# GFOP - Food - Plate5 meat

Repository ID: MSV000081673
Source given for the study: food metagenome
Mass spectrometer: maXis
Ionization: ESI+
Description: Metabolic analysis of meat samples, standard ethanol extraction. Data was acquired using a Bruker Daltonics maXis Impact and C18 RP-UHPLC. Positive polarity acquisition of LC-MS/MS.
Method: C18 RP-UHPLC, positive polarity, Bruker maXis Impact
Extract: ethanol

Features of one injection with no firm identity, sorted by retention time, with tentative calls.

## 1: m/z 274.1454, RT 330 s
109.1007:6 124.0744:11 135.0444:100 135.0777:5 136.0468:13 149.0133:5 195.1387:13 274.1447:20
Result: [M+H]+ of C16H19NO3; best candidate, uncertain: Piperamide-C5:1, O=C(C=CCCc1ccc2c(c1)OCO2)N1CCCC1. Likely class: Benzodioxoles.
Assigned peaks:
- 109.1007 C8H13+
- 124.0744 C7H10NO+
- 135.0444 C8H7O2+
- 274.1447 precursor
Possible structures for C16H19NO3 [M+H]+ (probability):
- Piperamide-C5:1, O=C(C=CCCc1ccc2c(c1)OCO2)N1CCCC1, p=0.70
- none of these, p=0.30

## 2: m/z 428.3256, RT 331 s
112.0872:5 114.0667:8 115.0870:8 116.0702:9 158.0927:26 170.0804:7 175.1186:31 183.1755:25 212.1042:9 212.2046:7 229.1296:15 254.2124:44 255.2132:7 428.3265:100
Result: Low-mass fragments fit 116.0702 C5H10NO2+, 115.0870 C5H11N2O+.

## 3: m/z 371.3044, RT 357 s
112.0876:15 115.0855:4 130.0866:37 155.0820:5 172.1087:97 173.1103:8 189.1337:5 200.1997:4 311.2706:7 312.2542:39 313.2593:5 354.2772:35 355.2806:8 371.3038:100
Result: [M+H]+ of C19H38N4O3; probably CCCCCCCCCCCC(=O)NC(CCCN=C(N)N)C(=O)OC or a near isomer. Likely class: Carboxylic acids and derivatives.
Assigned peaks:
- 112.0876 C5H10N3+
- 115.0855 C5H11N2O+
- 130.0866 C6H12NO2+
- 155.0820 C7H11N2O2+
- 172.1087 C7H14N3O2+
- 189.1337 C7H17N4O2+
- 311.2706 C18H35N2O2+ loss of CH4N2O
- 312.2542 C18H34NO3+ loss of CH5N3
- 354.2772 C19H36N3O3+ loss of NH3
- 371.3038 precursor
Possible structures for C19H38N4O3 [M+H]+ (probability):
- CCCCCCCCCCCC(=O)NC(CCCN=C(N)N)C(=O)OC, p=0.74
- none of these, p=0.26

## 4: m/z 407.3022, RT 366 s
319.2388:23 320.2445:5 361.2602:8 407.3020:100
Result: Tentatively Ethyl lauroyl arginate, CCCCCCCCCCCC(=O)NC(CCCN=C(N)N)C(=O)OCC or a related isomer (C20H40N4O3, [M+Na]+). Likely class: Carboxylic acids and derivatives. Another ion of the same compound would help confirm this.
Assigned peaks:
- 361.2602 C18H34N4NaO2+ loss of C2H6O
- 407.3020 precursor

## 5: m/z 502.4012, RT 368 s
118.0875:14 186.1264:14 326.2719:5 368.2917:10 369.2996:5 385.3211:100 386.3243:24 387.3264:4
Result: Candidate ion formulas, none certain: C28H57NO4P+, score 0.73; C30H52N3O3+, score 0.18. The first would be C28H56NO4P as [M+H]+. Assuming C28H57NO4P+: main product ions: 368.2917 C18H43NO4P+, 186.1264 C13H16N+.

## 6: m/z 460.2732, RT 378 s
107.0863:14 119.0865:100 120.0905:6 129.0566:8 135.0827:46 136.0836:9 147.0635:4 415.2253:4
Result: Low-mass fragments fit 119.0865 C9H11+, 107.0863 C8H11+.

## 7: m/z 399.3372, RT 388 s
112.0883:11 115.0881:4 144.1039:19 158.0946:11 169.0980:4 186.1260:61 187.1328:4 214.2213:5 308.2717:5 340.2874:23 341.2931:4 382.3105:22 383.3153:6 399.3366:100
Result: Likely formula C21H42N4O3 ([M+H]+, ion C21H43N4O3+). Likely class: Carboxylic acids and derivatives.
Assigned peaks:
- 115.0881 C5H11N2O+
- 169.0980 C8H13N2O2+
- 187.1328 C10H19O3+
- 308.2717 C18H34N3O+ loss of C3H9NO2
- 340.2874 C20H38NO3+ loss of CH5N3
- 382.3105 C21H40N3O3+ loss of NH3
- 399.3366 precursor
Possible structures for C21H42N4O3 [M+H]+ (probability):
- CCCCCCCCCCCCC(=O)NC(CCCN=C(N)N)C(=O)OCC (in silico), p=0.19
- none of these, p=0.81

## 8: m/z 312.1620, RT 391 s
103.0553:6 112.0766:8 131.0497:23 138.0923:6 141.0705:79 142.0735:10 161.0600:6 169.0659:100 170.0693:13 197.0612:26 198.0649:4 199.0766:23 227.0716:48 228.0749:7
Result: Tentative composition C16H26NO3S+.
Assigned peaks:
- 103.0553 C8H7+
- 112.0766 C6H10NO+
- 131.0497 C9H7O+
- 138.0923 C8H12NO+
- 141.0705 C11H9+
- 161.0600 C10H9O2+
- 169.0659 C12H9O+

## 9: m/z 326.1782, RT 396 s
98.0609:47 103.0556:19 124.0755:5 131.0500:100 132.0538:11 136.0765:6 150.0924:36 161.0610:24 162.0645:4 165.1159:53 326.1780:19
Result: Likely formula C20H23NO3 ([M+H]+, ion C20H24NO3+). This scan alone may not settle the call.
Assigned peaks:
- 98.0609 C5H8NO+
- 103.0556 C8H7+
- 124.0755 C7H10NO+
- 131.0500 C9H7O+
- 136.0765 C8H10NO+
- 150.0924 C9H12NO+
- 161.0610 C10H9O2+
- 326.1780 precursor
Possible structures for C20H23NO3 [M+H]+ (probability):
- O=C(C=CC=CCCC=Cc1ccc2c(c1)OCO2)N1CCCC1, p=0.46
- none of these, p=0.54

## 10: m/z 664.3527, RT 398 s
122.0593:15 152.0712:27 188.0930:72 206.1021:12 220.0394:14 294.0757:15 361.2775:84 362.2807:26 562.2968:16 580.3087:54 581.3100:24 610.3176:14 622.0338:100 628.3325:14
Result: Likely formula C31H54NO12P ([M+H]+, ion C31H55NO12P+).
Assigned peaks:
- 122.0593 C7H8NO+
- 152.0712 C8H10NO2+
- 188.0930 C8H14NO4+
- 206.1021 C8H16NO5+
- 610.3176 C31H49NO9P+ loss of 3 H2O
Possible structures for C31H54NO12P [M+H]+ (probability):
- CCCCCC=CCC=CCC=CCC=CCCCC(=O)OC(CO)COP(=O)(O)OCCNCC1(O)OCC(O)C(O)C1O (in silico), p=0.13
- CCCCCC=CCC=CCC=CCC=CCCCC(=O)OCC(O)COP(=O)(O)OCCNCC1(O)OCC(O)C(O)C1O (in silico), p=0.06
- none of these, p=0.81

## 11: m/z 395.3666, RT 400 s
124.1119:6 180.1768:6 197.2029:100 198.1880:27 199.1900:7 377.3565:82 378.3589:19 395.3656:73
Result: Tentative composition C24H47N2O2+.
Assigned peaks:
- 124.1119 C8H14N+
- 197.2029 C12H25N2+
- 377.3565 C24H45N2O+ loss of H2O
- 395.3656 precursor
Possible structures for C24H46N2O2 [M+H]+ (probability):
- 1,14-diazacyclohexacosane-2,15-dione, O=C1CCCCCCCCCCCNC(=O)CCCCCCCCCCCN1, p=0.35
- none of these, p=0.65

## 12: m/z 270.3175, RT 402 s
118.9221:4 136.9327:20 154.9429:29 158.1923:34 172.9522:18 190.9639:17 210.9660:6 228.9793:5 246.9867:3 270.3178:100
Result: Composition C18H40N+; not identified further. This scan alone may not settle the call. Some main peaks are unassigned, so the spectrum may be mixed.

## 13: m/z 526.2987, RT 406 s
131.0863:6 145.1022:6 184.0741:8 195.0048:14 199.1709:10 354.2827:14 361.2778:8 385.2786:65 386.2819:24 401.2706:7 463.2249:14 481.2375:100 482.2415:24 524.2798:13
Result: Composition C27H45NO7P+; not identified further. Likely class: Glycerophospholipids. This scan alone may not settle the call.
Assigned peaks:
- 131.0863 C10H11+
- 145.1022 C11H13+
- 195.0048 C5H8O6P+
- 199.1709 C12H23O2+
- 354.2827 C24H36NO+
- 463.2249 C25H36O6P+ loss of C2H9NO
- 481.2375 C25H38O7P+ loss of C2H7N

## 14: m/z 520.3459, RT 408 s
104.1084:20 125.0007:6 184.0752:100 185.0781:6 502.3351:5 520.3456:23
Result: Likely formula C26H50NO7P ([M+H]+, ion C26H51NO7P+). Likely class: Glycerophospholipids.
Assigned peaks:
- 104.1084 C5H14NO+
- 125.0007 C2H6O4P+
- 520.3456 precursor

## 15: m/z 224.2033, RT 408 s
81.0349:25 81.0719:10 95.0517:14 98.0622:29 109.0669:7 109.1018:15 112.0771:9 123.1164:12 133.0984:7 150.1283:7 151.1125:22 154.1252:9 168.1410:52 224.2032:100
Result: Neutral losses: C4H8 to 168.1410. Low-mass fragments fit 150.1283 C10H16N+, 112.0771 C6H10NO+, 109.1018 C8H13+, 81.0349 C5H5O+.

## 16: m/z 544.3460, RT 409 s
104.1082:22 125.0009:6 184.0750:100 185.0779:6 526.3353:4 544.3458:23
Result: Likely the lipid LPC 20:4 (C28H50NO7P, [M+H]+).
Assigned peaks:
- 104.1082 C5H14NO+
- 125.0009 C2H6O4P+
- 544.3458 precursor

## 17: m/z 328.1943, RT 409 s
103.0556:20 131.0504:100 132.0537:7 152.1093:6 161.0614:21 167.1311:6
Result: Tentative composition C20H26NO3+. This scan alone may not settle the call.
Assigned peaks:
- 103.0556 C8H7+
- 131.0504 C9H7O+
- 161.0614 C10H9O2+

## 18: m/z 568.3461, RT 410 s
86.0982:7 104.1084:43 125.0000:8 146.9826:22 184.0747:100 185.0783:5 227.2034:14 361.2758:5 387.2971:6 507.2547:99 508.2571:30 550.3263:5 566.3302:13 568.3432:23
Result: Likely the lipid LPC 22:6 (C30H50NO7P, [M+H]+).

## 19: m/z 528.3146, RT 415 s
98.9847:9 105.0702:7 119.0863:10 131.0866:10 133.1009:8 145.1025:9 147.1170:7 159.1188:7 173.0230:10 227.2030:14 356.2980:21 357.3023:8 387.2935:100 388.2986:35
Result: A weak lead: LPE 22:5, C27H46NO7P, [M+H]+. This scan alone may not settle the call.
Assigned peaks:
- 98.9847 H4O4P+
- 105.0702 C8H9+
- 119.0863 C9H11+
- 131.0866 C10H11+
- 145.1025 C11H13+
- 147.1170 C11H15+
- 227.2030 C14H27O2+
- 356.2980 C24H38NO+
- 387.2935 C25H39O3+

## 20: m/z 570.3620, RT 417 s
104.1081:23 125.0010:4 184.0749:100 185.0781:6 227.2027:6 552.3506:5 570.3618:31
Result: Likely the lipid LPC 22:5 (C30H52NO7P, [M+H]+).
Assigned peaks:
- 104.1081 C5H14NO+
- 125.0010 C2H6O4P+
- 227.2027 C14H27O2+
- 552.3506 C30H51NO6P+ loss of H2O
- 570.3618 precursor

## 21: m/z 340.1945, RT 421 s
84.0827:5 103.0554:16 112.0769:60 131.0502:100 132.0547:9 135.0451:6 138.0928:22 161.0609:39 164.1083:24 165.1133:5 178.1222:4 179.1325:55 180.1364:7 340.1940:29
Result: Tentative composition C21H26NO3+. This scan alone may not settle the call.
Assigned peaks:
- 103.0554 C8H7+
- 112.0769 C6H10NO+
- 131.0502 C9H7O+
- 135.0451 C8H7O2+
- 138.0928 C8H12NO+
- 161.0609 C10H9O2+
- 164.1083 C10H14NO+
- 178.1222 C11H16NO+
- 340.1940 precursor

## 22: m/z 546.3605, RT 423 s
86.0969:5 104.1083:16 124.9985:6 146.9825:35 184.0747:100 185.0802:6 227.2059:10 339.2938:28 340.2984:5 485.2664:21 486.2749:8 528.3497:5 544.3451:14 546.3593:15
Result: Likely the lipid LPC 20:3 (C28H52NO7P, [M+H]+).
Assigned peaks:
- 86.0969 C5H12N+
- 104.1083 C5H14NO+
- 124.9985 C2H6O4P+
- 528.3497 C28H51NO6P+ loss of H2O
- 546.3593 precursor

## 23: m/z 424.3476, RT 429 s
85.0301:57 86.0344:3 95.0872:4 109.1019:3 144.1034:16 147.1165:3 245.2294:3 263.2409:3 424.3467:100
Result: Low-mass fragments fit 144.1034 C7H14NO2+, 109.1019 C8H13+, 95.0872 C7H11+.

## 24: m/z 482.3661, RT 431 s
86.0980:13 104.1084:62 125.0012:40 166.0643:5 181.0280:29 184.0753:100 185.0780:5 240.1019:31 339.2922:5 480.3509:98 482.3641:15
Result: Likely the lipid LPC O-16:0 (C24H52NO6P, [M+H]+).

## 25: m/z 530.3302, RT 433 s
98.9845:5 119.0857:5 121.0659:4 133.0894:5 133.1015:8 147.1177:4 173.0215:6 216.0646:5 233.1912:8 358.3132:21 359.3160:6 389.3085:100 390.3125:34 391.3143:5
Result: Likely the lipid LPE 22:4 (C27H48NO7P, [M+H]+).
Assigned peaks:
- 98.9845 H4O4P+
- 119.0857 C9H11+
- 121.0659 C8H9O+
- 147.1177 C11H15+
- 173.0215 C3H10O6P+
- 233.1912 C16H25O+
- 358.3132 C24H40NO+
- 389.3085 C25H41O3+

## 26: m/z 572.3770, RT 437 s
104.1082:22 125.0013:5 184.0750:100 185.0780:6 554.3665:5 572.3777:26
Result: A weak lead: LPC 22:4, C30H54NO7P, [M+H]+.
Assigned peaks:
- 104.1082 C5H14NO+
- 125.0013 C2H6O4P+
- 554.3665 C30H53NO6P+ loss of H2O
- 572.3777 precursor

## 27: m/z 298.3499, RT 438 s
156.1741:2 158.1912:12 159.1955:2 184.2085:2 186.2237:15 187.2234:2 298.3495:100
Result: Tentative composition C20H44N+. This scan alone may not settle the call.

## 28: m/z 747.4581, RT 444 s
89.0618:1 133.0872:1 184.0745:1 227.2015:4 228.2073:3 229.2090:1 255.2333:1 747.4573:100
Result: Likely formula C36H68O14 ([M+Na]+, ion C36H68NaO14+). Another ion of the same compound would help confirm this.
Assigned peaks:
- 227.2015 C14H27O2+
- 255.2333 C16H31O2+
- 747.4573 precursor

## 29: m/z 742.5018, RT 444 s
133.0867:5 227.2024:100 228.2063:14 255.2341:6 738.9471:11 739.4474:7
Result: Likely formula C36H68O14 ([M+NH4]+, ion C36H72NO14+).
Assigned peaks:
- 227.2024 C14H27O2+
- 255.2341 C16H31O2+
